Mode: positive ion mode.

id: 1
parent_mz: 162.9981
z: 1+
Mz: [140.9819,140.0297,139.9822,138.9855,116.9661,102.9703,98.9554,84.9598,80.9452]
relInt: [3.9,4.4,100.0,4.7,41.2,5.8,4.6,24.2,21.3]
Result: Reads as inorganic or metal-containing ion. Retention 1.0 min.

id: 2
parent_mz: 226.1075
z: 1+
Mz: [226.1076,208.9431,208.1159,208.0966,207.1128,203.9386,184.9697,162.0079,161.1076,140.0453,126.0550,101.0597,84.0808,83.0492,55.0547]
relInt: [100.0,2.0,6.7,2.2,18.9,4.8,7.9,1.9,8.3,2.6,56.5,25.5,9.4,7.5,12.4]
ion: ["C11H16NO4+ (precursor)",null,null,null,null,null,null,null,null,null,"C6H8NO2+","C5H9O2+","C5H10N+","C5H7O+","C4H7+"]
Result: C11H16NO4+; most likely C11H15NO4 as [M+H]+. No structure assigned. This scan alone may not settle the call. Retention 1.0 min.
Chance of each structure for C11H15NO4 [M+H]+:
  5-(3-hydroxy-2-methyl-4-oxo-1-pyridinyl)pentanoic acid, Cc1c(O)c(=O)ccn1CCCCC(=O)O: 23%
  Cc1cc(O)cc(=O)n1CCCCC(=O)O (in silico): 3%
  something else: 74%

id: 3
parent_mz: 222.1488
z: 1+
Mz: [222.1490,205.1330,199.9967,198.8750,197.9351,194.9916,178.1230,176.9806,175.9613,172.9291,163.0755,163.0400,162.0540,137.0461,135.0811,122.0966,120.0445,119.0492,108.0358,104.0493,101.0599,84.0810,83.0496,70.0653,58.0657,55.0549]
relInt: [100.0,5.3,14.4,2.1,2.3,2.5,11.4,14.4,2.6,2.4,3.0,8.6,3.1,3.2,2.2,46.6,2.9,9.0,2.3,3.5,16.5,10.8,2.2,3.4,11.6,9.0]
ion: ["C13H20NO2+ (precursor)",null,null,null,null,null,"C11H16NO+",null,null,null,"C10H11O2+",null,null,null,"C9H11O+","C8H12N+","C7H6NO+","C8H7O+",null,"C7H6N+","C5H9O2+","C5H10N+","C5H7O+","C4H8N+","C3H8N+","C4H7+"]
Result: Tentative composition C13H20NO2+. Retention 1.1 min.

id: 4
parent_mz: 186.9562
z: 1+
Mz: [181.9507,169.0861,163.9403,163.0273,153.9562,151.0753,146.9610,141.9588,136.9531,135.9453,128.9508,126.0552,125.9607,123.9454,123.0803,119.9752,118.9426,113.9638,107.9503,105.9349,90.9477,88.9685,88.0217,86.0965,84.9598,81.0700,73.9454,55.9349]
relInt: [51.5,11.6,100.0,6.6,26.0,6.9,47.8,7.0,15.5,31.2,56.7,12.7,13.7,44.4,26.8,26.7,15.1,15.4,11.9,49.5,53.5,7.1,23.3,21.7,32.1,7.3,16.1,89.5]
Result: Reads as inorganic or metal-containing ion. Retention 1.0 min.

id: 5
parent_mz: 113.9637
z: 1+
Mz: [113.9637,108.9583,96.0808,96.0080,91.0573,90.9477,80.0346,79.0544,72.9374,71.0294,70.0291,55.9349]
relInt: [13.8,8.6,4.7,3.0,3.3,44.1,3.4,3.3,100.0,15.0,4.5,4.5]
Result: Likely iron adduct ion: FeC2H4NO+. Retention 1.0 min.

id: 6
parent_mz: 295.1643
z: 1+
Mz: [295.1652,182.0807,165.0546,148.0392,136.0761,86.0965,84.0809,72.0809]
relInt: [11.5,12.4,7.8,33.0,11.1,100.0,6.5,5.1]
ion: ["C15H23N2O4+ (precursor)","C9H12NO3+","C9H9O3+","C8H6NO2+","C8H10NO+","C5H12N+","C5H10N+","C4H10N+"]
Result: Likely H-Leu-Tyr-OH, CC(C)CC(N)C(=O)NC(Cc1ccc(O)cc1)C(=O)O or a close isomer (C15H22N2O4, [M+H]+). Retention 1.2 min.
Chance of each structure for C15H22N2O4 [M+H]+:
  H-Leu-Tyr-OH, CC(C)CC(N)C(=O)NC(Cc1ccc(O)cc1)C(=O)O: 31%
  Ile-Tyr, CCC(C)C(N)C(=O)NC(Cc1ccc(O)cc1)C(=O)O: 9%
  something else: 60%

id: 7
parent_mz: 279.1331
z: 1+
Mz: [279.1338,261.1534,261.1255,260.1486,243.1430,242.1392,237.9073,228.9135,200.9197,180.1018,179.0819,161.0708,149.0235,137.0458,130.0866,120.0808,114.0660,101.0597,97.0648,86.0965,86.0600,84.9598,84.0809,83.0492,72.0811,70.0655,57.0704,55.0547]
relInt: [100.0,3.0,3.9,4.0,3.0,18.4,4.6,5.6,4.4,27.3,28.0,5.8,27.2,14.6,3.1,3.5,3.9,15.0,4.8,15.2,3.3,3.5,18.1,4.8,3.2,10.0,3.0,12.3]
ion: ["C14H19N2O4+ (precursor)",null,null,null,null,null,null,null,null,"C10H14NO2+","C9H11N2O2+","C9H9N2O+","C8H5O3+",null,"C6H12NO2+","C8H10N+",null,"C5H9O2+","C6H9O+","C5H12N+","C4H8NO+",null,"C5H10N+","C5H7O+","C4H10N+","C4H8N+","C4H9+","C4H7+"]
Result: Tentative composition C14H19N2O4+. Another ion of the same compound would help confirm this. Retention 1.0 min.

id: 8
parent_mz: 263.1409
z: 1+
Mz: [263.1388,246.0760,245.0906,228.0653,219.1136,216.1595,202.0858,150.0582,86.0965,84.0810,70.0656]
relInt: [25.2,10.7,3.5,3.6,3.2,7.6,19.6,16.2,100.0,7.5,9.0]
ion: ["C14H19N2O3+ (precursor)",null,null,null,null,null,"C12H12NO2+",null,"C5H12N+","C5H10N+","C4H8N+"]
Result: Tentative composition C14H19N2O3+. Retention 1.1 min.

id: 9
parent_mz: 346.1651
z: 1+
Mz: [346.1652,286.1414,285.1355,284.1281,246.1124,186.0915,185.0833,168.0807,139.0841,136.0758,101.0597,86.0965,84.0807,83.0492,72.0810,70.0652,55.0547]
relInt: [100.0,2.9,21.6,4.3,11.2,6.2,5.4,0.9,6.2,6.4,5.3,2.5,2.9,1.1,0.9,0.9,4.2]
ion: ["C19H24NO5+ (precursor)",null,"C17H19NO3+•","C17H18NO3+","C14H16NO3+","C12H12NO+","C12H11NO+•","C12H10N+",null,"C8H10NO+","C5H9O2+","C5H12N+","C5H10N+","C5H7O+","C4H10N+",null,"C4H7+"]
Result: Tentative composition C19H24NO5+. This scan alone may not settle the call. Retention 1.0 min.

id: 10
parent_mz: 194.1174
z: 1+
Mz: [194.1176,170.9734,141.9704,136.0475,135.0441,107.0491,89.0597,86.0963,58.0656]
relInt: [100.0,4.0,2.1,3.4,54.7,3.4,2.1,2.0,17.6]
ion: ["C11H16NO2+ (precursor)",null,null,null,"C8H7O2+","C7H7O+",null,null,"C3H8N+"]
Result: Tentatively (4-carboxyphenyl)methyl-trimethylazanium, C[N+](C)(C)Cc1ccc(C(=O)O)cc1 (C11H16NO2, [M]+). Retention 1.2 min.
Chance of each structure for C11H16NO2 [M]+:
  (4-carboxyphenyl)methyl-trimethylazanium, C[N+](C)(C)Cc1ccc(C(=O)O)cc1: 56%
  (3-carboxyphenyl)methyl-trimethylazanium, C[N+](C)(C)Cc1cccc(C(=O)O)c1: 6%
  something else: 38%

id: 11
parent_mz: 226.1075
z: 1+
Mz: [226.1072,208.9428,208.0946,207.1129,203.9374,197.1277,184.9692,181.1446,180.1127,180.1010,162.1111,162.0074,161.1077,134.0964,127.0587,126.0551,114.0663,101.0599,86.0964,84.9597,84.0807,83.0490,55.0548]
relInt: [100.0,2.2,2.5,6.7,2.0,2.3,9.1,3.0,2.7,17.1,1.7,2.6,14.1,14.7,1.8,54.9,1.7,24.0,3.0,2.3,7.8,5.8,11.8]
ion: ["C11H16NO4+ (precursor)",null,null,null,null,null,null,null,null,"C10H14NO2+",null,null,null,"C9H12N+",null,"C6H8NO2+",null,"C5H9O2+","C5H12N+",null,"C5H10N+","C5H7O+","C4H7+"]
Result: C11H16NO4+; most likely C11H15NO4 as [M+H]+. No structure assigned. This scan alone may not settle the call. Retention 1.1 min.
Chance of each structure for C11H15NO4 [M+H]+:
  5-(3-hydroxy-2-methyl-4-oxo-1-pyridinyl)pentanoic acid, Cc1c(O)c(=O)ccn1CCCCC(=O)O: 11%
  something else: 89%

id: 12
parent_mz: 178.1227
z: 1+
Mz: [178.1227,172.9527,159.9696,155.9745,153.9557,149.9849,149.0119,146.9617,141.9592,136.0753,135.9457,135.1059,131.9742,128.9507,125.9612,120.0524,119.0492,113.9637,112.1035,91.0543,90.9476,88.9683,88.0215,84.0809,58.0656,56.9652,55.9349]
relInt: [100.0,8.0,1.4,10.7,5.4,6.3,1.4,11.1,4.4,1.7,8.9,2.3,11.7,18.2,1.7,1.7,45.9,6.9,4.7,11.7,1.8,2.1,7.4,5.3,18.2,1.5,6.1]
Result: The ion is C11H16NO+. Retention 1.1 min.

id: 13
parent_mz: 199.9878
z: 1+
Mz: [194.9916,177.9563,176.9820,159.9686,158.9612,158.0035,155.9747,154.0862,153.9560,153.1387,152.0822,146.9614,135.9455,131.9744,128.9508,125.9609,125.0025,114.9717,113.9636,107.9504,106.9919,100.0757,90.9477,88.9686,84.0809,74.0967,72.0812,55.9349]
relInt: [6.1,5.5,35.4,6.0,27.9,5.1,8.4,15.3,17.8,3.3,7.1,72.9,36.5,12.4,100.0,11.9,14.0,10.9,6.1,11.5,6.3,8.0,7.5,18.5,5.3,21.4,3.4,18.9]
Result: Reads as inorganic or metal-containing ion. Retention 1.1 min.

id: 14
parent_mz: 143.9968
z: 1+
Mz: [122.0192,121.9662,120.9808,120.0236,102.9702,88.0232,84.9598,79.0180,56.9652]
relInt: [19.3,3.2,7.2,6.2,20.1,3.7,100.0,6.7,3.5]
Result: Reads as inorganic or metal-containing ion. Retention 1.1 min.

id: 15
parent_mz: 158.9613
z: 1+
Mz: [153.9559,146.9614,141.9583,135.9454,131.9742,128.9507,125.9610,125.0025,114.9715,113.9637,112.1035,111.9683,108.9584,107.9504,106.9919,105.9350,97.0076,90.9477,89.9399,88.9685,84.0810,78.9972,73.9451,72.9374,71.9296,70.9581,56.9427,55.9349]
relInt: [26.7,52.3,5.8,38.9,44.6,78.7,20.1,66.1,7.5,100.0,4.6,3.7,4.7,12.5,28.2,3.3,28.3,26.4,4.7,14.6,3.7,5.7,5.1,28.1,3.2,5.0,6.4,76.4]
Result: Reads as inorganic or metal-containing ion. Retention 1.1 min.

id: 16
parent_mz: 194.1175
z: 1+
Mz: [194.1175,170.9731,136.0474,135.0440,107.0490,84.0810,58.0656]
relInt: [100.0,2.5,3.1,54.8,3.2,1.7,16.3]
ion: ["C11H16NO2+ (precursor)",null,null,"C8H7O2+","C7H7O+",null,"C3H8N+"]
Result: Tentatively (4-carboxyphenyl)methyl-trimethylazanium, C[N+](C)(C)Cc1ccc(C(=O)O)cc1 (C11H16NO2, [M]+). Retention 1.0 min.
Chance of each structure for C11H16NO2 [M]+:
  (4-carboxyphenyl)methyl-trimethylazanium, C[N+](C)(C)Cc1ccc(C(=O)O)cc1: 57%
  (3-carboxyphenyl)methyl-trimethylazanium, C[N+](C)(C)Cc1cccc(C(=O)O)c1: 6%
  something else: 37%

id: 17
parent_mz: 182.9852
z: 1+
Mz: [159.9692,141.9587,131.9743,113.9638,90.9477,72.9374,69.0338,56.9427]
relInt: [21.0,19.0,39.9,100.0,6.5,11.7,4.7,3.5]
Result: Reads as inorganic or metal-containing ion. Retention 1.1 min.

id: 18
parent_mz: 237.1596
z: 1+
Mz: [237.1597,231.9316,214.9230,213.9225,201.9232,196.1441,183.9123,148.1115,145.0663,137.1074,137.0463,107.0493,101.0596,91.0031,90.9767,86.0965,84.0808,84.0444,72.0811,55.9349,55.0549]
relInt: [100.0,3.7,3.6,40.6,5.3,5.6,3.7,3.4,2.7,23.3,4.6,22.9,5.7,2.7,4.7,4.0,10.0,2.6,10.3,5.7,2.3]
ion: ["C13H21N2O2+ (precursor)",null,null,null,null,null,null,"C10H14N+",null,"C8H13N2+","C7H7NO2+•","C7H7O+","C5H9O2+",null,null,"C5H12N+","C5H10N+","C4H6NO+","C4H10N+",null,"C4H7+"]
Result: Tentative composition C13H21N2O2+. This scan alone may not settle the call. Retention 1.2 min.

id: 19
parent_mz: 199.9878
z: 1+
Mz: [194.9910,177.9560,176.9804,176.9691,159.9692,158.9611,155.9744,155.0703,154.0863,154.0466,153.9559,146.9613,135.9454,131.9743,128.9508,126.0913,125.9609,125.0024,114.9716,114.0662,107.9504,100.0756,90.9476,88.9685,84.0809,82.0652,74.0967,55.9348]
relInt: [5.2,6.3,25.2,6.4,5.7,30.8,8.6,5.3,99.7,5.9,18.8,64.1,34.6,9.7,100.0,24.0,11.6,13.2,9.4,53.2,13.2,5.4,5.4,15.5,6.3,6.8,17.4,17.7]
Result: Reads as inorganic or metal-containing ion. Retention 0.9 min.

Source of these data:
Organism or sample type: Mus musculus
MS platform: Q Exactive
Preparation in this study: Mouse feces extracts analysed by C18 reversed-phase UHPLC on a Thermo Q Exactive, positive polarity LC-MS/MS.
Material: feces
Medium: normal chow diet
Genotype: Fpr1 knockout
Study: SEED - Fpr1
Keywords: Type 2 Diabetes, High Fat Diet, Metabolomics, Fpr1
